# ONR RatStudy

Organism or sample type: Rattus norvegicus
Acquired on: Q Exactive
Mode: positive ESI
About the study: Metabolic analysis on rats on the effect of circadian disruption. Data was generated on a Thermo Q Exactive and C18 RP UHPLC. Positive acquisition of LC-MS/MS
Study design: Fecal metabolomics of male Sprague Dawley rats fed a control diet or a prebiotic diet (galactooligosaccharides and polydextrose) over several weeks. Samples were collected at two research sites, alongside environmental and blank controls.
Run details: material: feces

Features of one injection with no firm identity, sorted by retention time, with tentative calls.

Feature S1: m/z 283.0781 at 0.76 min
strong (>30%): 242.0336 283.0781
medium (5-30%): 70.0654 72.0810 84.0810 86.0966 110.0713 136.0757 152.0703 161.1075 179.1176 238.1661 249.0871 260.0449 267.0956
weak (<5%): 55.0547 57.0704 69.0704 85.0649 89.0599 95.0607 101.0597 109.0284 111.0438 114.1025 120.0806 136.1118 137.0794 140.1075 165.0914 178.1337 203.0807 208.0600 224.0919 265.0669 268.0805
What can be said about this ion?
Mass differences fit H2O to 265.0669. By mass alone: 120.0806 C8H10N+, 89.0599 C4H9O2+, 72.0810 C4H10N+, 70.0654 C4H8N+, 69.0704 C5H9+, 57.0704 C4H9+, 55.0547 C4H7+. No confident formula. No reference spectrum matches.

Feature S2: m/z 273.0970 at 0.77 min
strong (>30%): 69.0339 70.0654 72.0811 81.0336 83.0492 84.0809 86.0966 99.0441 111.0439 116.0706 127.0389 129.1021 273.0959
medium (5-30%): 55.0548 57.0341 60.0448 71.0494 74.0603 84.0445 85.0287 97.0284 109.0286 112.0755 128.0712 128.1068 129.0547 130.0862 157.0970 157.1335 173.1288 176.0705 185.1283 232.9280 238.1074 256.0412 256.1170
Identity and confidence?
Mass differences fit C6H10O4 to 127.0389, C6H10O5 to 111.0439. By mass alone: 128.0712 C6H10NO2+, 116.0706 C5H10NO2+, 86.0966 C5H12N+, 85.0287 C4H5O2+, 84.0809 C5H10N+, 84.0445 C4H6NO+, 74.0603 C3H8NO+, 72.0811 C4H10N+, 71.0494 C4H7O+, 70.0654 C4H8N+, 69.0339 C4H5O+, 60.0448 C2H6NO+, 57.0341 C3H5O+, 55.0548 C4H7+. No confident formula. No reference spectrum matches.

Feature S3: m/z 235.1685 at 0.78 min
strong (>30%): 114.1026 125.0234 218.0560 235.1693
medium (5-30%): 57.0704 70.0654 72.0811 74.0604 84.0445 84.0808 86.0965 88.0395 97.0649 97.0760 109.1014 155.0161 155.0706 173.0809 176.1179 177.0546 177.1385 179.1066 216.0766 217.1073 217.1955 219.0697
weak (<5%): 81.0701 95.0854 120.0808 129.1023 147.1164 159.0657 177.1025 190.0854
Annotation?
Mass differences fit C4H8 to 179.1066. By mass alone: 109.1014 C8H13+, 86.0965 C5H12N+, 84.0808 C5H10N+, 72.0811 C4H10N+, 70.0654 C4H8N+, 57.0704 C4H9+. No confident formula. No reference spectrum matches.

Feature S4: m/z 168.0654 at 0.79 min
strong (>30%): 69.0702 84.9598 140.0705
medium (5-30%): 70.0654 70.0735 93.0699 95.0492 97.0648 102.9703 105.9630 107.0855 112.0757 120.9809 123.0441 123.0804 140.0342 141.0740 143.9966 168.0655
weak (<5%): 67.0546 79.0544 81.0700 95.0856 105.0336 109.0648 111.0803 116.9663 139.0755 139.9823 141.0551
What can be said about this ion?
Best ion formula, uncertain: C8H10NO3+.
Annotated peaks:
- 168.0655 precursor
- 141.0551 C7H9O3+ (HCN lost)
- 140.0705 C7H10NO2+ (CO lost)
- 140.0342 C6H6NO3+ (C2H4 lost)
- 123.0441 C7H7O2+ (CH3NO lost)
- 112.0757 C6H10NO+ (C2O2 lost)
- 97.0648 C6H9O+ (C2HNO2 lost)
- 95.0492 C6H7O+ (C2H3NO2 lost)
- 93.0699 C7H9+ (CHNO3 lost)
- 70.0654 C4H8N+ (C4H2O3 lost)
- 69.0702 C5H9+ (C3HNO3 lost)

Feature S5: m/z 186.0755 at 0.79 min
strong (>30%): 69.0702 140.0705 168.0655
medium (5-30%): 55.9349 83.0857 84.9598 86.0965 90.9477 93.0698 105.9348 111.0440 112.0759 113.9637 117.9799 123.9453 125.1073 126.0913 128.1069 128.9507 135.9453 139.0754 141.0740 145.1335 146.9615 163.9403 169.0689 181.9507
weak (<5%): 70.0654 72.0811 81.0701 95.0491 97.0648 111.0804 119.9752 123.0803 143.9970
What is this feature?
Likely formula C8H11NO4 ([M+H]+, ion C8H12NO4+).
Annotated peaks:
- 168.0655 C8H10NO3+ (H2O lost)
- 140.0705 C7H10NO2+ (CH2O2 lost)
- 112.0759 C6H10NO+ (C2H2O3 lost)
- 111.0804 C7H11O+ (CHNO3 lost)
- 111.0440 C6H7O2+ (C2H5NO2 lost)
- 97.0648 C6H9O+ (C2H3NO3 lost)
- 95.0491 C6H7O+ (C2H5NO3 lost)
- 93.0698 C7H9+ (CH3NO4 lost)
- 86.0965 C5H12N+ (C3O4 lost)
- 83.0857 C6H11+
- 81.0701 C6H9+
- 72.0811 C4H10N+
- 70.0654 C4H8N+
- 69.0702 C5H9+

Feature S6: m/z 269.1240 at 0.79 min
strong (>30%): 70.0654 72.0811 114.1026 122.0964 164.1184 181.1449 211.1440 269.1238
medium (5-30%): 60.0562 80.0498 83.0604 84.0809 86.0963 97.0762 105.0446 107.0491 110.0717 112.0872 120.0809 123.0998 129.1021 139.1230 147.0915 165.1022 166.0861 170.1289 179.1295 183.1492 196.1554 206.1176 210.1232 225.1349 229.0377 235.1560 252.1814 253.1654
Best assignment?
Mass differences fit CO2 to 225.1349. By mass alone: 147.0915 C9H11N2+, 139.1230 C8H15N2+, 105.0446 C6H5N2+, 97.0762 C5H9N2+, 86.0963 C5H12N+, 84.0809 C5H10N+, 83.0604 C4H7N2+, 80.0498 C5H6N+, 72.0811 C4H10N+, 70.0654 C4H8N+. Formula candidates: C11H17N4O4+ (score 0.35, explains 83%). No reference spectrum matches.

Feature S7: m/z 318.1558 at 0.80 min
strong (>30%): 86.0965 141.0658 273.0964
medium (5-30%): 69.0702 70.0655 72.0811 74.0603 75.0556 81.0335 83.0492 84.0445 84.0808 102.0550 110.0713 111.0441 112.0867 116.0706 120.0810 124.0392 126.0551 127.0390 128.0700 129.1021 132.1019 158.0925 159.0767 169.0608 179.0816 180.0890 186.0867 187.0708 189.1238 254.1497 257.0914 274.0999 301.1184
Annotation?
Best ion formula, uncertain: C14H24NO7+. Another ion of the same compound would help confirm this.
Annotated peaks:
- 273.0964 C12H17O7+ (C2H7N lost)
- 132.1019 C6H14NO2+
- 128.0700 C6H10NO2+
- 127.0390 C6H7O3+
- 126.0551 C6H8NO2+
- 124.0392 C6H6NO2+
- 120.0810 C8H10N+
- 116.0706 C5H10NO2+
- 111.0441 C6H7O2+
- 102.0550 C4H8NO2+
- 86.0965 C5H12N+
- 84.0808 C5H10N+
- 84.0445 C4H6NO+
- 83.0492 C5H7O+
- 81.0335 C5H5O+
- 74.0603 C3H8NO+
- 72.0811 C4H10N+
- 70.0655 C4H8N+
- 69.0702 C5H9+

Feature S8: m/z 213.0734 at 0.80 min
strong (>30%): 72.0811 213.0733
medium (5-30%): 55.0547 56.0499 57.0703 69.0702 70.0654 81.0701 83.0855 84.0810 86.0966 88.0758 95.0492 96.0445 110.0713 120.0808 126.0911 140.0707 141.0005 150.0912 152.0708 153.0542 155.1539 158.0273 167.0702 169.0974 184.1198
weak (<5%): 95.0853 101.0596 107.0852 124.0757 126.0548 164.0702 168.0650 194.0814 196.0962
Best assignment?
Best ion formula, uncertain: C6H14KN4O2+. The call may need more than this one scan.
Annotated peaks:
- 213.0733 precursor
- 167.0702 C5H12KN4+ (CH2O2 lost)
- 153.0542 C4H10KN4+ (C2H4O2 lost)
- 110.0713 C5H8N3+
- 96.0445 C5H6NO+
- 88.0758 C4H10NO+
- 86.0966 C5H12N+
- 84.0810 C5H10N+
- 72.0811 C4H10N+
- 70.0654 C4H8N+
- 57.0703 C4H9+
- 56.0499 C3H6N+
- 55.0547 C4H7+
Possible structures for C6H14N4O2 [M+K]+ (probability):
- 0.17 Arginine, NC(N)=NCCCC(N)C(=O)O
- 0.83 something else
